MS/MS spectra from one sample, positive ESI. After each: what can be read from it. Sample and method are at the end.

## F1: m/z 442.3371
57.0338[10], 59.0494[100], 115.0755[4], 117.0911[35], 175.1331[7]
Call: [M+NH4]+ of C21H44O8, probably PPG (7), CC(O)COC(C)COC(C)COC(C)COC(C)COC(C)COC(C)CO. It comes off at 1021 s.
Possible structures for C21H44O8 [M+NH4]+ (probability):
  PPG (7), CC(O)COC(C)COC(C)COC(C)COC(C)COC(C)COC(C)CO: 0.86
  CC(O)COCC(C)OCC(C)OCC(C)OCC(C)OCC(C)OCC(C)O: 0.03
  other: 0.11
Assigned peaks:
  m/z 57.0338 C3H5O+
  m/z 59.0494 C3H7O+
  m/z 115.0755 C6H11O2+
  m/z 117.0911 C6H13O2+
  m/z 175.1331 C9H19O3+

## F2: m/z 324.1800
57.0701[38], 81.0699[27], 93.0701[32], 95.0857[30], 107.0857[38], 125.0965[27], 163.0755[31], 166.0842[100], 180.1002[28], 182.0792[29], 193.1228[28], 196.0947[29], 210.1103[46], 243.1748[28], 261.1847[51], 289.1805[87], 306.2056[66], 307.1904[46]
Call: Best ion formula, uncertain: C17H26NO5+. It comes off at 1024 s.
Assigned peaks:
  m/z 57.0701 C4H9+
  m/z 81.0699 C6H9+
  m/z 93.0701 C7H9+
  m/z 95.0857 C7H11+
  m/z 107.0857 C8H11+
  m/z 125.0965 C8H13O+
  m/z 163.0755 C10H11O2+
  m/z 193.1228 C12H17O2+

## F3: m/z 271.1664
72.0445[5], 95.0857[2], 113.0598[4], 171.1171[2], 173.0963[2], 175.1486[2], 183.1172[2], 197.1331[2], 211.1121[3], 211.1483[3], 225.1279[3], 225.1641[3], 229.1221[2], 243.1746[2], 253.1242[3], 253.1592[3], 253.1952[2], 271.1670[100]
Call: Best ion formula, uncertain: C16H24NaO2+. Another ion of the same compound would help confirm this. It comes off at 1025 s.
Assigned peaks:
  m/z 95.0857 C7H11+
  m/z 113.0598 C6H9O2+
  m/z 171.1171 C13H15+
  m/z 173.0963 C12H13O+ (C4H11NaO lost)
  m/z 175.1486 C13H19+ (C3H5NaO2 lost)
  m/z 183.1172 C14H15+ (C2H9NaO2 lost)
  m/z 197.1331 C15H17+ (CH7NaO2 lost)
  m/z 211.1483 C16H19+ (H5NaO2 lost)
  m/z 271.1670 C16H24NaO2+ precursor

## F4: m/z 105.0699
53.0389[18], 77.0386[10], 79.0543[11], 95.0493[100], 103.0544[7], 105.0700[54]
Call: Composition C8H9+; not identified further. It comes off at 1026 s.

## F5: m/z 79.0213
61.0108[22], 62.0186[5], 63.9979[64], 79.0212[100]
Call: [M+H]+ of C2H6OS: Dimethyl sulfoxide, C[S+](C)[O-]. It comes off at 1028 s.
Possible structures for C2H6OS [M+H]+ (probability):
  Dimethyl sulfoxide, C[S+](C)[O-]: 0.90
  other: 0.10
Assigned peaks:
  m/z 61.0108 C2H5S+ (H2O lost)
  m/z 79.0212 C2H7OS+ precursor

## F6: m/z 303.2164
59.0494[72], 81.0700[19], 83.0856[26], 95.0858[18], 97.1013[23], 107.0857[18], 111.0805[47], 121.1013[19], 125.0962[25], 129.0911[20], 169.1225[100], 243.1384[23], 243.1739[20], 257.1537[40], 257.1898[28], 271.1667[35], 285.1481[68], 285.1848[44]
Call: Best ion formula, uncertain: C16H31O5+. The call may need more than this one scan. It comes off at 1028 s.
Assigned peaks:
  m/z 59.0494 C3H7O+
  m/z 81.0700 C6H9+
  m/z 83.0856 C6H11+
  m/z 95.0858 C7H11+
  m/z 97.1013 C7H13+
  m/z 107.0857 C8H11+
  m/z 111.0805 C7H11O+
  m/z 121.1013 C9H13+
  m/z 125.0962 C8H13O+
  m/z 129.0911 C7H13O2+
  m/z 169.1225 C10H17O2+

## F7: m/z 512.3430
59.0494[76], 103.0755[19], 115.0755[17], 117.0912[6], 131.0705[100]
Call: Best ion formula, uncertain: C24H50NO10+. It comes off at 1028 s.
Assigned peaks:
  m/z 59.0494 C3H7O+
  m/z 103.0755 C5H11O2+
  m/z 115.0755 C6H11O2+
  m/z 117.0912 C6H13O2+
  m/z 131.0705 C6H11O3+

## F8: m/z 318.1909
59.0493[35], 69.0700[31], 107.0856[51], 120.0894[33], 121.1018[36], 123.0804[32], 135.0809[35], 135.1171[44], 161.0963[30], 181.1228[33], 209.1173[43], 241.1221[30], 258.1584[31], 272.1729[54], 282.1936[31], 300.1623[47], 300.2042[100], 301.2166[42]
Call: Best ion formula, uncertain: C15H28NO6+. Another ion of the same compound would help confirm this. It comes off at 1029 s.
Assigned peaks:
  m/z 59.0493 C3H7O+
  m/z 69.0700 C5H9+
  m/z 107.0856 C8H11+
  m/z 121.1018 C9H13+
  m/z 123.0804 C8H11O+
  m/z 135.0809 C9H11O+
  m/z 135.1171 C10H15+
  m/z 161.0963 C11H13O+
  m/z 181.1228 C11H17O2+
  m/z 209.1173 C12H17O3+

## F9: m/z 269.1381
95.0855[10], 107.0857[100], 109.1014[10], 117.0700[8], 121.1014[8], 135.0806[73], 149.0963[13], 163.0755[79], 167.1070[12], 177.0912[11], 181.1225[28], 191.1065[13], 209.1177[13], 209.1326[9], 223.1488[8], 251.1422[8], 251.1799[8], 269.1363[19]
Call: Best ion formula, uncertain: C14H21O5+. A better scan would help confirm this. It comes off at 1030 s.
Assigned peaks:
  m/z 95.0855 C7H11+
  m/z 107.0857 C8H11+
  m/z 109.1014 C8H13+
  m/z 117.0700 C9H9+
  m/z 121.1014 C9H13+
  m/z 135.0806 C9H11O+
  m/z 149.0963 C10H13O+
  m/z 163.0755 C10H11O2+
  m/z 167.1070 C10H15O2+
  m/z 177.0912 C11H13O2+ (C3H8O3 lost)
  m/z 181.1225 C11H17O2+ (C3H4O3 lost)
  m/z 191.1065 C12H15O2+ (C2H6O3 lost)
  m/z 209.1177 C12H17O3+ (C2H4O2 lost)
  m/z 269.1363 C14H21O5+ precursor

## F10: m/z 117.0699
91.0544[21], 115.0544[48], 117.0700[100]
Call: Composition C9H9+; not identified further. It comes off at 1031 s.

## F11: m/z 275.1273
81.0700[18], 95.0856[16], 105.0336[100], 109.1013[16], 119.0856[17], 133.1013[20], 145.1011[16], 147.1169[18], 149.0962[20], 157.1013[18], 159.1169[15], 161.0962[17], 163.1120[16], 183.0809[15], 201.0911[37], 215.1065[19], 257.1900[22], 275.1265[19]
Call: Composition C16H19O4+; not identified further. A better scan would help confirm this. It comes off at 1032 s.
Assigned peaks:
  m/z 81.0700 C6H9+
  m/z 95.0856 C7H11+
  m/z 105.0336 C7H5O+
  m/z 109.1013 C8H13+
  m/z 119.0856 C9H11+
  m/z 133.1013 C10H13+
  m/z 145.1011 C11H13+
  m/z 147.1169 C11H15+
  m/z 149.0962 C10H13O+
  m/z 157.1013 C12H13+
  m/z 159.1169 C12H15+
  m/z 161.0962 C11H13O+
  m/z 163.1120 C11H15O+
  m/z 183.0809 C13H11O+ (C3H8O3 lost)
  m/z 201.0911 C13H13O2+ (C3H6O2 lost)
  m/z 215.1065 C14H15O2+ (C2H4O2 lost)
  m/z 275.1265 C16H19O4+ precursor

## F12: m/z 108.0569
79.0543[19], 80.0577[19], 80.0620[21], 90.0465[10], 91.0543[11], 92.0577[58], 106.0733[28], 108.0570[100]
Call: Mass differences fit H2O to 90.0465, CO to 80.0620. Fragments with one fitting formula: 91.0543 C7H7+, 79.0543 C6H7+. It comes off at 1032 s.

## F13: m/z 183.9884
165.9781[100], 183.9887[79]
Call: Ion C7H6NOS2+, likely [M+H]+ of C7H5NOS2; structure open. It comes off at 1033 s.
Assigned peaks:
  m/z 165.9781 C7H4NS2+ (H2O lost)
  m/z 183.9887 C7H6NOS2+ precursor

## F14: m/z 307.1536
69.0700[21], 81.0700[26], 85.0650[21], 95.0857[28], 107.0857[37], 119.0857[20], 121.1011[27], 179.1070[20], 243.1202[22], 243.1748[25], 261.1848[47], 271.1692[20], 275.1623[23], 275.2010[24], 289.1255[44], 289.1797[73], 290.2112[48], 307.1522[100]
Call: Best ion formula, uncertain: C17H23O5+. A better scan would help confirm this. It comes off at 1034 s.
Assigned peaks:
  m/z 69.0700 C5H9+
  m/z 81.0700 C6H9+
  m/z 85.0650 C5H9O+
  m/z 95.0857 C7H11+
  m/z 107.0857 C8H11+
  m/z 119.0857 C9H11+
  m/z 121.1011 C9H13+
  m/z 179.1070 C11H15O2+
  m/z 307.1522 C17H23O5+ precursor

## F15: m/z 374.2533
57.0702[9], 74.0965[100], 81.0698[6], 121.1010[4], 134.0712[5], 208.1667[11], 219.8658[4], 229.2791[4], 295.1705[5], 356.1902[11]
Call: Candidate ion formulas, none certain: C19H36NO6+ (56% of fragment height). Under C19H36NO6+: peaks explained: 121.1010 C9H13+, 81.0698 C6H9+, 74.0965 C4H12N+, 57.0702 C4H9+. It comes off at 1035 s.

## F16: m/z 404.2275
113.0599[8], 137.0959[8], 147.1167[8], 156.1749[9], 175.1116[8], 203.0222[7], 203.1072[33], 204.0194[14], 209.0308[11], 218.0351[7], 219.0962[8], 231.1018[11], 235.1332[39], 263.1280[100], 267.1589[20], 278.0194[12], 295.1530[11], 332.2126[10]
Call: Fragments with one fitting formula: 156.1749 C10H22N+, 147.1167 C11H15+, 113.0599 C6H9O2+. It comes off at 1036 s.

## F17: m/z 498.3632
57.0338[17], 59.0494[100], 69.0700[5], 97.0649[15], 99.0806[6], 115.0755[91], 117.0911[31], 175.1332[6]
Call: Ion C24H52NO9+, likely [M+NH4]+ of C24H48O9; structure open. It comes off at 1037 s.
Assigned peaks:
  m/z 57.0338 C3H5O+
  m/z 59.0494 C3H7O+
  m/z 69.0700 C5H9+
  m/z 97.0649 C6H9O+
  m/z 99.0806 C6H11O+
  m/z 115.0755 C6H11O2+
  m/z 117.0911 C6H13O2+
  m/z 175.1332 C9H19O3+

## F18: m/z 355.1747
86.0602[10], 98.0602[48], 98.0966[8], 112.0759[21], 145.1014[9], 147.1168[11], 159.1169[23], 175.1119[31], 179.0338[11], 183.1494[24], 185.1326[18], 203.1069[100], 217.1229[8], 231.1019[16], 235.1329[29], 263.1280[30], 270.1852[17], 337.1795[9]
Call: Mass differences fit C6H12O6 to 175.1119. Fragments with one fitting formula: 159.1169 C12H15+, 147.1168 C11H15+, 145.1014 C11H13+, 112.0759 C6H10NO+, 98.0966 C6H12N+, 98.0602 C5H8NO+, 86.0602 C4H8NO+. It comes off at 1038 s.

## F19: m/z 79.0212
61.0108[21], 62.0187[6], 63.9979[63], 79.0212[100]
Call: [M+H]+ of C2H6OS: Dimethyl sulfoxide, C[S+](C)[O-]. It comes off at 1038 s.
Possible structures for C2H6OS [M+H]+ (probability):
  Dimethyl sulfoxide, C[S+](C)[O-]: 0.90
  other: 0.10
Assigned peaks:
  m/z 61.0108 C2H5S+ (H2O lost)
  m/z 79.0212 C2H7OS+ precursor

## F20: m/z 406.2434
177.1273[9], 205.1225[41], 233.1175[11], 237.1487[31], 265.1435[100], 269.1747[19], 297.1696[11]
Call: Ion C19H36NO8+, likely [M+NH4]+ of C19H32O8; structure open. Some main peaks are unassigned, so the spectrum may be mixed. It comes off at 1039 s.

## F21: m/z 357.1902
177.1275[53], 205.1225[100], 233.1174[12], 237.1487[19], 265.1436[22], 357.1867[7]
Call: Ion C18H29O7+, likely [M+H]+ of C18H28O7; structure open. It comes off at 1040 s.
Assigned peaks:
  m/z 177.1275 C12H17O+
  m/z 205.1225 C13H17O2+
  m/z 237.1487 C14H21O3+
  m/z 265.1436 C15H21O4+ (C3H8O3 lost)

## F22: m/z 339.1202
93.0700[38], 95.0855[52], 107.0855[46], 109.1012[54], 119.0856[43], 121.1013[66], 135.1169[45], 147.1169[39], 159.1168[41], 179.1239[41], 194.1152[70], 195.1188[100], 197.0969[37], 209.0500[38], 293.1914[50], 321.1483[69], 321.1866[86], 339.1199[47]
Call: Fragments with one fitting formula: 159.1168 C12H15+, 147.1169 C11H15+, 135.1169 C10H15+, 121.1013 C9H13+, 119.0856 C9H11+, 109.1012 C8H13+, 107.0855 C8H11+, 95.0855 C7H11+, 93.0700 C7H9+. It comes off at 1042 s.

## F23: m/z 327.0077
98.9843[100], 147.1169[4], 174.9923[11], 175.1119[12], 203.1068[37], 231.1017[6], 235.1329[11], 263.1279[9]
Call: Ion C9H19Cl3O4P+, likely [M+H]+ of C9H18Cl3O4P; structure open. It comes off at 1042 s.

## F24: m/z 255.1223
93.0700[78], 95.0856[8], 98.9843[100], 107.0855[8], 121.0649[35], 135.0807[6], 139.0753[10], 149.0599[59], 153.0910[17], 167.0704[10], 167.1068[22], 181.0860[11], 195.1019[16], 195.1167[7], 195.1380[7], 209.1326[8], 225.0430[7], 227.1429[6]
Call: Best ion formula, uncertain: C13H19O5+. A better scan would help confirm this. It comes off at 1043 s.
Assigned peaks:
  m/z 93.0700 C7H9+
  m/z 95.0856 C7H11+
  m/z 107.0855 C8H11+
  m/z 121.0649 C8H9O+
  m/z 135.0807 C9H11O+
  m/z 139.0753 C8H11O2+
  m/z 149.0599 C9H9O2+
  m/z 153.0910 C9H13O2+
  m/z 167.0704 C9H11O3+ (C4H8O2 lost)
  m/z 167.1068 C10H15O2+ (C3H4O3 lost)
  m/z 181.0860 C10H13O3+ (C3H6O2 lost)
  m/z 195.1019 C11H15O3+ (C2H4O2 lost)

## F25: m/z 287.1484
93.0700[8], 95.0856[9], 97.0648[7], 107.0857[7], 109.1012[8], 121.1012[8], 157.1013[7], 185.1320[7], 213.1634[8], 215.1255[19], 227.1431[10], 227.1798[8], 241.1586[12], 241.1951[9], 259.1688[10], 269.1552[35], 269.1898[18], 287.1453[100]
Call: Mass differences fit C6H12O6 to 107.0857. Fragments with one fitting formula: 157.1013 C12H13+, 121.1012 C9H13+, 109.1012 C8H13+, 107.0857 C8H11+, 95.0856 C7H11+, 93.0700 C7H9+. It comes off at 1043 s.

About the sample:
MS platform: Q Exactive HF
Run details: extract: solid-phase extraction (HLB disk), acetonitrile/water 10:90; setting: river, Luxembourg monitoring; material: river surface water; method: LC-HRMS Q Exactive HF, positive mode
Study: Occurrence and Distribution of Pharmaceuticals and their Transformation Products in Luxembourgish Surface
